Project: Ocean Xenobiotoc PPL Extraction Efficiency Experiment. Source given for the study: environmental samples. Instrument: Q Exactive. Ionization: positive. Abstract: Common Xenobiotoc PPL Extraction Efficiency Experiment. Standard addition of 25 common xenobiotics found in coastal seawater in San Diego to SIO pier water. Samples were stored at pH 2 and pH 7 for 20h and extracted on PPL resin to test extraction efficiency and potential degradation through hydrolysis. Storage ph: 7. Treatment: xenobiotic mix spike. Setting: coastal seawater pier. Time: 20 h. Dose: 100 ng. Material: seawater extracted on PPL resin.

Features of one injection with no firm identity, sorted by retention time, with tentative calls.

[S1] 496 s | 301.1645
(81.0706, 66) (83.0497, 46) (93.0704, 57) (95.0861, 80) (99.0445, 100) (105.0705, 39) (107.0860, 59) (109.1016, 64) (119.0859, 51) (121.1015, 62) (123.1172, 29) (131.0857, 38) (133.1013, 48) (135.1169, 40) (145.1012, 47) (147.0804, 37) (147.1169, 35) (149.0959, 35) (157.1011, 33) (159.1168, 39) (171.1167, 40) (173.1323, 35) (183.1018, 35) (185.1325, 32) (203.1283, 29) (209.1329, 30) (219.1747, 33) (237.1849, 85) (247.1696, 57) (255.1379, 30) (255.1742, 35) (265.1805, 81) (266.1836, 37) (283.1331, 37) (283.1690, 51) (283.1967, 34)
Tentative composition C15H25O6+.
Annotated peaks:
  81.0706 C6H9+
  83.0497 C5H7O+
  93.0704 C7H9+
  95.0861 C7H11+
  99.0445 C5H7O2+
  105.0705 C8H9+
  107.0860 C8H11+
  109.1016 C8H13+
  119.0859 C9H11+
  123.1172 C9H15+
  131.0857 C10H11+
  135.1169 C10H15+
  145.1012 C11H13+
  147.0804 C10H11O+
  147.1169 C11H15+
  149.0959 C10H13O+
  157.1011 C12H13+
  159.1168 C12H15+
  171.1167 C13H15+
  173.1323 C13H17+
  183.1018 C10H15O3+
  185.1325 C14H17+
  203.1283 C10H19O4+ (loss of C5H6O2)

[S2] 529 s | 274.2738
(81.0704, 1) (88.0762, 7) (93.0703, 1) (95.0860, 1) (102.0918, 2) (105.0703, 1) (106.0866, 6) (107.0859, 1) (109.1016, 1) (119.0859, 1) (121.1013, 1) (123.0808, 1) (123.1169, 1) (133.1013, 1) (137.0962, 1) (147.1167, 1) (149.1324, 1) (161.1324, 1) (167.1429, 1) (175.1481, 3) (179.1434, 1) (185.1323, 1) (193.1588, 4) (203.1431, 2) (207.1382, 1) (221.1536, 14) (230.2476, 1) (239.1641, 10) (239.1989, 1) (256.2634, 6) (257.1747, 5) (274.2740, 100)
Composition C16H36NO2+; not identified further.

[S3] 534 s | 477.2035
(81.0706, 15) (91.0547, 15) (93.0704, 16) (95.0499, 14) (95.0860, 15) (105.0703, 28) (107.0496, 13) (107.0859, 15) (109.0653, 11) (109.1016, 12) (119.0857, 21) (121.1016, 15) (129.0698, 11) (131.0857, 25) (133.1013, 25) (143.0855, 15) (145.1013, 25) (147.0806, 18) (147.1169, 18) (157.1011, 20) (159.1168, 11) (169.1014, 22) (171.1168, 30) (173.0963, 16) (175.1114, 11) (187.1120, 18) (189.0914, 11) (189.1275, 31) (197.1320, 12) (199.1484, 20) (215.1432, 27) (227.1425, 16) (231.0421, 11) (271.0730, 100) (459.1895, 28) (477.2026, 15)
Formula candidates: C25H34O7P+ 0.86. If right, neutral C25H33O7P, [M+H]+. Assuming C25H34O7P+: main product ions: 271.0730 C12H16O5P+, 231.0421 C9H12O5P+, 227.1425 C16H19O+, 215.1432 C15H19O+, 199.1484 C15H19+, 197.1320 C15H17+, 189.1275 C13H17O+, 189.0914 C12H13O2+, 187.1120 C13H15O+, 175.1114 C12H15O+, 173.0963 C12H13O+, 171.1168 C13H15+, 169.1014 C13H13+, 159.1168 C12H15+, 157.1011 C12H13+, 147.1169 C11H15+, 147.0806 C10H11O+, 145.1013 C11H13+, 143.0855 C11H11+, 131.0857 C10H11+, 129.0698 C10H9+, 119.0857 C9H11+, 109.1016 C8H13+, 109.0653 C7H9O+, 107.0859 C8H11+, 107.0496 C7H7O+, 105.0703 C8H9+, 95.0860 C7H11+, 95.0499 C6H7O+, 93.0704 C7H9+, 91.0547 C7H7+, 81.0706 C6H9+.
